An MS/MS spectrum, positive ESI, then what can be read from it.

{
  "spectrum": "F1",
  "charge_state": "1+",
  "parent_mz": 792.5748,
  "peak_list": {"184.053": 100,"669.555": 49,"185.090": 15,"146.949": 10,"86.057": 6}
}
Ion formula probably C42H83NO10P+. Eluted at 22.6 min.

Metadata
Sample origin: Homo sapiens
Acquired on: Orbitrap Eclipse
Method: MS/MS in quadrupole linear ion trap
Material: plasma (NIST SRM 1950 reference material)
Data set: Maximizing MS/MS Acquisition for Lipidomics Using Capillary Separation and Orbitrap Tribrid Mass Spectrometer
